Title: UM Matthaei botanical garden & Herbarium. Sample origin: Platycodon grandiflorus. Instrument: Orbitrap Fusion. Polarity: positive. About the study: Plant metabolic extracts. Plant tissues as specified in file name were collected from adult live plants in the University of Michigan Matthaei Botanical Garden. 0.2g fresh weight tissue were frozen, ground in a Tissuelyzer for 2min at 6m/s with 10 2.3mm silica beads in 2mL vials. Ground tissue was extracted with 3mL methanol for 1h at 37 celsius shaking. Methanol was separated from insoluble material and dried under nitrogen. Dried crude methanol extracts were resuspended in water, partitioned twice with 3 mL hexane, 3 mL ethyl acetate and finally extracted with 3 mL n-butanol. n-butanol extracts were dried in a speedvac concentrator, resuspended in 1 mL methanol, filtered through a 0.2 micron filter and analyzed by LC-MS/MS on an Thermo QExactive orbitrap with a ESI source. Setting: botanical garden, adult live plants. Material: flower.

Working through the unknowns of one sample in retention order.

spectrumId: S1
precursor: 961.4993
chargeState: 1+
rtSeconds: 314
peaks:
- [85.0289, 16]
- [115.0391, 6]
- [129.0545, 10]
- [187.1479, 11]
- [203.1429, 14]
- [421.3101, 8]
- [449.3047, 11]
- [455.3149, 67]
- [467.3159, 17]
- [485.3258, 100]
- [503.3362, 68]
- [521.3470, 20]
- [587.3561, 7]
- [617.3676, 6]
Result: Tentatively Platycoside F, CC1OC(OC2C(OC(=O)C34CCC(C)(C)CC3C3=CCC5C6(C)CC(O)C(OC7OC(CO)C(O)C(O)C7O)C(CO)(CO)C6CCC5(C)C3(C)CC4O)OCC(O)C2O)C(O)C(O)C1O or a related isomer (C47H76O20, [M+H]+). Confidence 0.52.
Assigned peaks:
  85.0289 C4H5O2+
  115.0391 C5H7O3+
  129.0545 C6H9O3+
  187.1479 C14H19+
  203.1429 C14H19O+
  421.3101 C29H41O2+
  449.3047 C30H41O3+
  455.3149 C29H43O4+
  467.3159 C30H43O4+
  485.3258 C30H45O5+
  503.3362 C30H47O6+
  587.3561 C34H51O8+
  617.3676 C35H53O9+

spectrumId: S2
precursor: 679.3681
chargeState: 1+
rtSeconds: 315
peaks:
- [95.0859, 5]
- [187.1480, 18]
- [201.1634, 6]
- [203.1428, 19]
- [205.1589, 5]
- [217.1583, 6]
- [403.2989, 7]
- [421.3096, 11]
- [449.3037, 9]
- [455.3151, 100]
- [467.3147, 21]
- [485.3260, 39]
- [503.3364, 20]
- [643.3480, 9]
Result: Ion C36H55O12+, likely [M+H]+ of C36H54O12; structure open. Confidence 0.76.
Assigned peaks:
  95.0859 C7H11+
  187.1480 C14H19+
  201.1634 C15H21+
  203.1428 C14H19O+
  205.1589 C14H21O+
  217.1583 C15H21O+
  403.2989 C29H39O+
  421.3096 C29H41O2+
  449.3037 C30H41O3+
  455.3151 C29H43O4+
  467.3147 C30H43O4+
  485.3260 C30H45O5+
  503.3364 C30H47O6+
  643.3480 C36H51O10+ loss of 2 H2O

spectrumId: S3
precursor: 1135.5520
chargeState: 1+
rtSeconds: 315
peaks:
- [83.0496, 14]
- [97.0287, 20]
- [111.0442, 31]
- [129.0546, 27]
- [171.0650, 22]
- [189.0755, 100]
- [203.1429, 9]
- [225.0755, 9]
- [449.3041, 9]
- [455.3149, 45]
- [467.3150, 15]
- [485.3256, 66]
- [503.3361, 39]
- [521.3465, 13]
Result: Tentatively CC(=O)OC1C(O)C(OC2C(OC(=O)C34CCC(C)(C)CC3C3=CCC5C6(C)CC(O)C(OC7OC(CO)C(O)C(O)C7O)C(CO)(CO)C6CCC5(C)C3(C)CC4O)OCC(O)C2O)OC(C)C1OC1OCC(O)C(O)C1O or a related isomer (C54H86O25, [M+H]+). Confidence 0.52.
Assigned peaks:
  83.0496 C5H7O+
  97.0287 C5H5O2+
  111.0442 C6H7O2+
  129.0546 C6H9O3+
  171.0650 C8H11O4+
  189.0755 C8H13O5+
  203.1429 C14H19O+
  225.0755 C11H13O5+
  449.3041 C30H41O3+
  455.3149 C29H43O4+
  467.3150 C30H43O4+
  485.3256 C30H45O5+
  503.3361 C30H47O6+

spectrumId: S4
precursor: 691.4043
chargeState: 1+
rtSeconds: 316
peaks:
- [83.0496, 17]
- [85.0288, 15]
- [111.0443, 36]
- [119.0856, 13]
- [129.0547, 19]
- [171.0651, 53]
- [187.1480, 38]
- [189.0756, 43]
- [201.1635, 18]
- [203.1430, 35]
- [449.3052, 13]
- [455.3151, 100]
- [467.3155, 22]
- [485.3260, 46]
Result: Ion C38H59O11+, likely [M+H]+ of C38H58O11; structure open. Likely class: Prenol lipids. Confidence 0.83.
Assigned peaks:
  83.0496 C5H7O+
  85.0288 C4H5O2+
  111.0443 C6H7O2+
  119.0856 C9H11+
  129.0547 C6H9O3+
  171.0651 C8H11O4+
  187.1480 C14H19+
  189.0756 C8H13O5+
  201.1635 C15H21+
  203.1430 C14H19O+
  449.3052 C30H41O3+
  455.3151 C29H43O4+
  467.3155 C30H43O4+
  485.3260 C30H45O5+

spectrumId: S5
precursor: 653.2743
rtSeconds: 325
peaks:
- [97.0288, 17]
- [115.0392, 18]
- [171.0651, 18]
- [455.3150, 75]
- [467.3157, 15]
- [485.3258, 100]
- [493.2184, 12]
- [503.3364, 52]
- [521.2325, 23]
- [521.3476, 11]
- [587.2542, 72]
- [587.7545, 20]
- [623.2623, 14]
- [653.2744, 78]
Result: Neutral losses: CH2O to 623.2623, C5H8O4 to 521.2325. Low-mass fragments fit 115.0392 C5H7O3+, 97.0288 C5H5O2+.

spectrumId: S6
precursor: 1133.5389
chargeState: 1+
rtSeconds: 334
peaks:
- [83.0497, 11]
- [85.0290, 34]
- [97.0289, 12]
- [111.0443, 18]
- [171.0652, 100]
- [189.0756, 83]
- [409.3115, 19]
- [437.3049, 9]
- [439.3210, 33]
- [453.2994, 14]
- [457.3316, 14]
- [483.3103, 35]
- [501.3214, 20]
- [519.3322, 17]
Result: Tentatively Ageratoside A4, CC(=O)OC1C(C)OC(OC2C(OC(=O)C34CCC(C)(C)CC3C3=CCC5C6(C)CC(O)C(OC7OC(CO)C(O)C(O)C7O)C(C)(C(=O)O)C6CCC5(C)C3(C)CC4O)OCC(O)C2O)C(O)C1OC1OCC(O)C(O)C1O or a related isomer (C54H84O25, [M+H]+). Likely class: Prenol lipids. Confidence 0.52.
Assigned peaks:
  83.0497 C5H7O+
  85.0290 C4H5O2+
  97.0289 C5H5O2+
  111.0443 C6H7O2+
  171.0652 C8H11O4+
  189.0756 C8H13O5+
  409.3115 C28H41O2+
  437.3049 C29H41O3+
  439.3210 C29H43O3+
  453.2994 C29H41O4+
  457.3316 C29H45O4+
  483.3103 C30H43O5+
  501.3214 C30H45O6+
  519.3322 C30H47O7+

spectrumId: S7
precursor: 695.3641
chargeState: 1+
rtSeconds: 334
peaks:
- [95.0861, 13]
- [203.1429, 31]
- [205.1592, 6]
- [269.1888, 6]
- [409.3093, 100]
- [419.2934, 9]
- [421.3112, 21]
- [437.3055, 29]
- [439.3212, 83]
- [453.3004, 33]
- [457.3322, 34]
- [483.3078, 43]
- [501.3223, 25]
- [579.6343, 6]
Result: Ion formula probably C36H55O13+. Confidence 0.87.
Assigned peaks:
  95.0861 C7H11+
  203.1429 C14H19O+
  205.1592 C14H21O+
  269.1888 C19H25O+
  409.3093 C28H41O2+
  419.2934 C29H39O2+
  421.3112 C29H41O2+
  437.3055 C29H41O3+
  439.3212 C29H43O3+
  453.3004 C29H41O4+
  457.3322 C29H45O4+
  501.3223 C30H45O6+

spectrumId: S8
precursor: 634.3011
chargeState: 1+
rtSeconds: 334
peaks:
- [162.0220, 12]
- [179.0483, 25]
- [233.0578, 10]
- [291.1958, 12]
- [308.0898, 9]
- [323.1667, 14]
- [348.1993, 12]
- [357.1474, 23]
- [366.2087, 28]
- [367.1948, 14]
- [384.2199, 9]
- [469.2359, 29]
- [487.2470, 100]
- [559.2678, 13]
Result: Ion C28H48N3O11S+, likely [M+H]+ of C28H47N3O11S; structure open. Confidence 0.81.
Assigned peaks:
  162.0220 C5H8NO3S+
  291.1958 C18H27O3+
  308.0898 C10H18N3O6S+
  323.1667 C18H27O3S+
  348.1993 C20H30NO2S+
  357.1474 C16H25N2O5S+
  366.2087 C20H32NO3S+
  384.2199 C20H34NO4S+
  469.2359 C23H37N2O6S+
  487.2470 C23H39N2O7S+
  559.2678 C26H43N2O9S+ loss of C2H5NO2

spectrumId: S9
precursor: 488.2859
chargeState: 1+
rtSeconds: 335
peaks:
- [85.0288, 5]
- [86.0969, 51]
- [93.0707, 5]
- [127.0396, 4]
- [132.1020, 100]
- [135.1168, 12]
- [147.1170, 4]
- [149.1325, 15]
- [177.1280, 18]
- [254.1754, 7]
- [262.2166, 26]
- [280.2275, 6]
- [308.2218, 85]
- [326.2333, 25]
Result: Ion C24H42NO9+, likely [M+H]+ of C24H41NO9; structure open. Confidence 0.81.
Assigned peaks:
  85.0288 C4H5O2+
  86.0969 C5H12N+
  93.0707 C7H9+
  127.0396 C6H7O3+
  132.1020 C6H14NO2+
  135.1168 C10H15+
  147.1170 C11H15+
  149.1325 C11H17+
  177.1280 C12H17O+
  254.1754 C14H24NO3+
  262.2166 C17H28NO+
  280.2275 C17H30NO2+
  308.2218 C18H30NO3+
  326.2333 C18H32NO4+

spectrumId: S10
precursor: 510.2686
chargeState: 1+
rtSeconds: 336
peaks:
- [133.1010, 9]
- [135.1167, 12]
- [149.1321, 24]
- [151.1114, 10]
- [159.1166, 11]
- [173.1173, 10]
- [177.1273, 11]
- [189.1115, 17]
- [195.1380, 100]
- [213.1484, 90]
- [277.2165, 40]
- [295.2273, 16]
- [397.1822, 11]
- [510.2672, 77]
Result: Ion formula probably C26H40NO9+. A better scan would help confirm this. Confidence 0.71.
Assigned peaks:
  133.1010 C10H13+
  135.1167 C10H15+
  149.1321 C11H17+
  151.1114 C10H15O+
  159.1166 C12H15+
  173.1173 C9H17O3+
  177.1273 C12H17O+
  189.1115 C9H17O4+
  195.1380 C12H19O2+
  213.1484 C12H21O3+
  277.2165 C18H29O2+
  295.2273 C18H31O3+
  510.2672 C26H40NO9+ precursor

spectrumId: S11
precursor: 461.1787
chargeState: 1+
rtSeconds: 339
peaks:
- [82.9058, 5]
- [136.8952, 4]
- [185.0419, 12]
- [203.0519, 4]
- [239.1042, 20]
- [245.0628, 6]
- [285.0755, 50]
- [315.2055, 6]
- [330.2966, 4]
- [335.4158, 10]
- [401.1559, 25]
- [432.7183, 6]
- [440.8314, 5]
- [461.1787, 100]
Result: Ion formula probably C22H30NaO9+.

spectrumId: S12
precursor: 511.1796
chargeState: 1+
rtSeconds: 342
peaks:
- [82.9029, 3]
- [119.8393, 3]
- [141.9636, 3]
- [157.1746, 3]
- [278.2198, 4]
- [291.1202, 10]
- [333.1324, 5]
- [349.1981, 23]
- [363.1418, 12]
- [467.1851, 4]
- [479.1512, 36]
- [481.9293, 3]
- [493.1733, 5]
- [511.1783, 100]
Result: Ion formula probably C22H32NaO12+. Confidence 0.61.
Assigned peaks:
  291.1202 C14H20NaO5+
  349.1981 C18H30NaO5+
  363.1418 C17H24NaO7+
  479.1512 C21H28NaO11+ loss of CH4O
  511.1783 C22H32NaO12+ precursor

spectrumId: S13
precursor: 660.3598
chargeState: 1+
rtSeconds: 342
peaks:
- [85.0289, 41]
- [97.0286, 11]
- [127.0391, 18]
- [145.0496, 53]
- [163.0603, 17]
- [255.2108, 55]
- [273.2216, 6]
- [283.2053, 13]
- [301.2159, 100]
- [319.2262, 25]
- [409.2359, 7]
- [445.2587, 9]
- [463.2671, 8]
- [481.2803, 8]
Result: Tentatively Steviolbioside, C=C1CC23CCC4C(C)(C(=O)O)CCCC4(C)C2CCC1(OC1OC(CO)C(O)C(O)C1OC1OC(CO)C(O)C(O)C1O)C3 or a related isomer (C32H50O13, [M+NH4]+). Confidence 0.69.
Candidates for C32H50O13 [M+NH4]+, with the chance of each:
  Steviolbioside, C=C1CC23CCC4C(C)(C(=O)O)CCCC4(C)C2CCC1(OC1OC(CO)C(O)C(O)C1OC1OC(CO)C(O)C(O)C1O)C3: 24%
  other: 76%
Assigned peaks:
  85.0289 C4H5O2+
  97.0286 C5H5O2+
  127.0391 C6H7O3+
  145.0496 C6H9O4+
  163.0603 C6H11O5+
  255.2108 C19H27+
  273.2216 C19H29O+
  283.2053 C20H27O+
  301.2159 C20H29O2+
  319.2262 C20H31O3+
  463.2671 C26H39O7+
  481.2803 C26H41O8+

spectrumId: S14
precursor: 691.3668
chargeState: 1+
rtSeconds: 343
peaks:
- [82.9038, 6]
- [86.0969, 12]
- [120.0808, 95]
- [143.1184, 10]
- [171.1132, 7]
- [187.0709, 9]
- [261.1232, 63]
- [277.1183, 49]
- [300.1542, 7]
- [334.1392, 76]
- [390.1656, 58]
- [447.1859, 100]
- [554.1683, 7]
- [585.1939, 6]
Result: Low-mass fragments fit 143.1184 C7H15N2O+, 120.0808 C8H10N+, 86.0969 C5H12N+. Commonly read as 120.0808 (phenylalanine immonium), though other structures fit.

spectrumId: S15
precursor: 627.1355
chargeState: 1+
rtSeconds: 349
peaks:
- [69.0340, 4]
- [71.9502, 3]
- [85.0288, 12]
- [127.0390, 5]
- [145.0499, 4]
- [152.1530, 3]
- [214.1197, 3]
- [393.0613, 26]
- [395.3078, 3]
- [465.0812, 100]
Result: Ion formula probably C30H27O15+. Confidence 0.82.
Assigned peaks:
  69.0340 C4H5O+
  85.0288 C4H5O2+
  127.0390 C6H7O3+
  145.0499 C6H9O4+
  393.0613 C21H13O8+
  465.0812 C24H17O10+

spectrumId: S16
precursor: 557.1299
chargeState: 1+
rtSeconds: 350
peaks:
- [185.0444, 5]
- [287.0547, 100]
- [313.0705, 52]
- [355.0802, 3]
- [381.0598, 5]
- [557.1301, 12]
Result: Candidate ion formulas, none certain: C27H25O13+, score 0.86. Assuming C27H25O13+: fragments: 381.0598 C20H13O8+, 313.0705 C17H13O6+, 287.0547 C15H11O6+, 185.0444 C8H9O5+.

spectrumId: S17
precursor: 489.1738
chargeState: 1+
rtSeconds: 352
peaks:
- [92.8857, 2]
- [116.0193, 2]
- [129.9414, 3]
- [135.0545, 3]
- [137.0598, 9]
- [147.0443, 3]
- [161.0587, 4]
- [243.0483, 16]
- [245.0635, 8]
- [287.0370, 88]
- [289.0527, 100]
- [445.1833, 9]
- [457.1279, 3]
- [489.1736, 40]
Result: Ion C23H30NaO10+, likely [M+Na]+ of C23H30O10; structure open. Confidence 0.80.
Assigned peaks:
  137.0598 C8H9O2+
  243.0483 C8H12NaO7+
  245.0635 C8H14NaO7+
  287.0370 C9H12NaO9+
  289.0527 C9H14NaO9+
  445.1833 C22H30NaO8+ loss of CO2
  489.1736 C23H30NaO10+ precursor

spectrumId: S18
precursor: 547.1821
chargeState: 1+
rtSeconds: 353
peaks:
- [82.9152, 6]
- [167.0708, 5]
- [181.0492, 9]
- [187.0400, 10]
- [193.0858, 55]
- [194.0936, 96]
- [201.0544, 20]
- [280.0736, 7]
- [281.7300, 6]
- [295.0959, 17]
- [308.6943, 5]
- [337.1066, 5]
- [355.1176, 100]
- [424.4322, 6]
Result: Ion formula probably C27H31O12+. Confidence 0.65.
Assigned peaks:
  167.0708 C9H11O3+
  181.0492 C9H9O4+
  193.0858 C11H13O3+
  194.0936 C11H14O3+•
  201.0544 C12H9O3+
  295.0959 C18H15O4+
  337.1066 C20H17O5+
  355.1176 C20H19O6+

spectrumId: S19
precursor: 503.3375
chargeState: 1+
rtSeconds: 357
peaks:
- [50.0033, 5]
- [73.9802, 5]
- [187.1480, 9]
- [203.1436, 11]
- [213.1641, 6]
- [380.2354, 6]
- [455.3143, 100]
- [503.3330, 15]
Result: Ion formula probably C30H47O6+. Confidence 0.82.
Assigned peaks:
  187.1480 C14H19+
  203.1436 C14H19O+
  213.1641 C16H21+
  455.3143 C29H43O4+ loss of CH4O2
  503.3330 C30H47O6+ precursor

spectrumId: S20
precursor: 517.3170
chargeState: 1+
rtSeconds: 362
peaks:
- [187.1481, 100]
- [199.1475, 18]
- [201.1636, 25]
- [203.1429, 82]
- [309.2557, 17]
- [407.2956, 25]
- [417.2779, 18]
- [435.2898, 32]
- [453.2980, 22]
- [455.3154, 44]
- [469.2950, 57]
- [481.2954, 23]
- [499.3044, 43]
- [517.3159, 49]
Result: Ion C30H45O7+, likely [M+H]+ of C30H44O7; structure open. Confidence 0.75.
Assigned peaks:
  187.1481 C14H19+
  199.1475 C15H19+
  201.1636 C15H21+
  203.1429 C14H19O+
  407.2956 C28H39O2+
  417.2779 C29H37O2+
  435.2898 C29H39O3+ loss of CH6O4
  453.2980 C29H41O4+ loss of CH2O2 + H2O
  455.3154 C29H43O4+ loss of CH2O3
  469.2950 C29H41O5+ loss of CH4O2
  481.2954 C30H41O5+ loss of 2 H2O
  499.3044 C30H43O6+ loss of H2O
  517.3159 C30H45O7+ precursor

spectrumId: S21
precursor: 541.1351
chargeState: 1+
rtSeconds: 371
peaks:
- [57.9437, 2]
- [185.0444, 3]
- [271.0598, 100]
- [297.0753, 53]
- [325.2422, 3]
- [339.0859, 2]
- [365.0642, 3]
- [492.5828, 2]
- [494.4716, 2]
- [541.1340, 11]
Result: Ion formula probably C27H25O12+. Confidence 0.54.
Assigned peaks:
  271.0598 C15H11O5+
  297.0753 C17H13O5+
  541.1340 C27H25O12+ precursor

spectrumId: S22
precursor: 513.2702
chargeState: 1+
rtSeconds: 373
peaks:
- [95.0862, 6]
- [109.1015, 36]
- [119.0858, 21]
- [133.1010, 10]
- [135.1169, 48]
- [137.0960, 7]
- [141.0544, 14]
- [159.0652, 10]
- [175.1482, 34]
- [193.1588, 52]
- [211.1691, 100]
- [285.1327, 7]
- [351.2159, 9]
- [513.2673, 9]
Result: Candidate ion formulas, none certain: C26H41O10+, score 0.81. Assuming C26H41O10+: fragments: 351.2159 C20H31O5+, 285.1327 C14H21O6+, 211.1691 C13H23O2+, 193.1588 C13H21O+, 175.1482 C13H19+, 159.0652 C7H11O4+, 141.0544 C7H9O3+, 137.0960 C9H13O+, 135.1169 C10H15+, 133.1010 C10H13+, 119.0858 C9H11+, 109.1015 C8H13+, 95.0862 C7H11+.

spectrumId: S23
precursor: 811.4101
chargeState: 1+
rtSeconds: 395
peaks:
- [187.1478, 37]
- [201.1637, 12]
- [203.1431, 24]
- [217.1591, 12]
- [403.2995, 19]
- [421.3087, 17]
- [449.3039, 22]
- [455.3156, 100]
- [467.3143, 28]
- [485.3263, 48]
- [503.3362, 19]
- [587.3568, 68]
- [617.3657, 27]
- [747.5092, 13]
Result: Ion formula probably C41H63O16+. Confidence 0.83.
Assigned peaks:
  187.1478 C14H19+
  201.1637 C15H21+
  203.1431 C14H19O+
  217.1591 C15H21O+
  403.2995 C29H39O+
  421.3087 C29H41O2+
  449.3039 C30H41O3+
  455.3156 C29H43O4+
  467.3143 C30H43O4+
  485.3263 C30H45O5+
  503.3362 C30H47O6+
  587.3568 C34H51O8+
  617.3657 C35H53O9+

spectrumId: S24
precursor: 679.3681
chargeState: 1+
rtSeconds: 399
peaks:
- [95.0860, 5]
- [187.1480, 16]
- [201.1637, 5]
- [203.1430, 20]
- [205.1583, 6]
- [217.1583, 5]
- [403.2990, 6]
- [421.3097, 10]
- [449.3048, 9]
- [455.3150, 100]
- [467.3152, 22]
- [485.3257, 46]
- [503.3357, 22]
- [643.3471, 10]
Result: Ion C36H55O12+, likely [M+H]+ of C36H54O12; structure open. Confidence 0.76.
Assigned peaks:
  95.0860 C7H11+
  187.1480 C14H19+
  201.1637 C15H21+
  203.1430 C14H19O+
  205.1583 C14H21O+
  217.1583 C15H21O+
  403.2990 C29H39O+
  421.3097 C29H41O2+
  449.3048 C30H41O3+
  455.3150 C29H43O4+
  467.3152 C30H43O4+
  485.3257 C30H45O5+
  503.3357 C30H47O6+
  643.3471 C36H51O10+ loss of 2 H2O

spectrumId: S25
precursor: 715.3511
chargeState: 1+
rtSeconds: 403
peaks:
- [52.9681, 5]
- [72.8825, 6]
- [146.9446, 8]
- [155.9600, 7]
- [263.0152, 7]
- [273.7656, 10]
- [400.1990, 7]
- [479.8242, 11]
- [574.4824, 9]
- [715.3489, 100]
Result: Ion formula probably C43H47N4O6+. A better scan would help confirm this.

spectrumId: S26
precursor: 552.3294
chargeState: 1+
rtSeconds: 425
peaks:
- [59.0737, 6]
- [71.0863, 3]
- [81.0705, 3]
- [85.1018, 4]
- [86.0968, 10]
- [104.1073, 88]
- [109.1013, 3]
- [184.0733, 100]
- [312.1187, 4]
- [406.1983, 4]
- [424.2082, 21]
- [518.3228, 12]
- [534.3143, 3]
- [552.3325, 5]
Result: Tentatively the lipid LPC 18:2;O2 (C26H50NO9P, [M+H]+). Confidence 0.88.
Assigned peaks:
  85.1018 C6H13+
  86.0968 C5H12N+
  104.1073 C5H14NO+
  184.0733 C5H15NO4P+
  406.1983 C18H33NO7P+
  424.2082 C18H35NO8P+
  552.3325 C26H51NO9P+ precursor

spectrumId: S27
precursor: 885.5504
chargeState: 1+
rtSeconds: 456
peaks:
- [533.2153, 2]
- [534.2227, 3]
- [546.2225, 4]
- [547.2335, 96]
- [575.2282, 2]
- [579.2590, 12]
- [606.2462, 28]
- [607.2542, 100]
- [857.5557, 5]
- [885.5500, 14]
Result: Tentatively Pheophytin-b, C=Cc1c(C)c2cc3nc(c4c5[nH]c(cc6nc(cc1[nH]2)C(C=O)=C6CC)c(C)c5C(=O)C4C(=O)OC)C(CCC(=O)OCC=C(C)CCCC(C)CCCC(C)CCCC(C)C)C3C or a related isomer (C55H72N4O6, [M+H]+). Likely class: Tetrapyrroles and derivatives. Confidence 0.67.
Candidates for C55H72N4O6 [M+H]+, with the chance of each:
  Pheophytin-b, C=Cc1c(C)c2cc3nc(c4c5[nH]c(cc6nc(cc1[nH]2)C(C=O)=C6CC)c(C)c5C(=O)C4C(=O)OC)C(CCC(=O)OCC=C(C)CCCC(C)CCCC(C)CCCC(C)C)C3C: 67%
  other: 33%
Assigned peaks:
  547.2335 C33H31N4O4+
  579.2590 C34H35N4O5+
  606.2462 C35H34N4O6+•
  607.2542 C35H35N4O6+
  857.5557 C54H73N4O5+ loss of CO
  885.5500 C55H73N4O6+ precursor

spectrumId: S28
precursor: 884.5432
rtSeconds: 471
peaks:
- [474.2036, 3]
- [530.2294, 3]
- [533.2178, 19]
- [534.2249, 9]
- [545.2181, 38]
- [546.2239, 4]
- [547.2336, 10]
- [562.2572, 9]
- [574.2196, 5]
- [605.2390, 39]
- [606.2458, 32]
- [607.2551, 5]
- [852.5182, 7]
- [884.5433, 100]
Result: Ion formula probably C55H71N4O6+. What was isolated is the M+1 isotope of that ion. Confidence 0.73.

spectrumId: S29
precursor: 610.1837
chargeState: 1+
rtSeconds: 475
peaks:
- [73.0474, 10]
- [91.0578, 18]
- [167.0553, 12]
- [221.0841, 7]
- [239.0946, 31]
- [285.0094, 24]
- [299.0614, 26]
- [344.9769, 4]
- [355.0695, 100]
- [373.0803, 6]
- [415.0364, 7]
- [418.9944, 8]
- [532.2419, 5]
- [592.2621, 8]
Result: Likely siloxane background ion. Confidence 0.95.
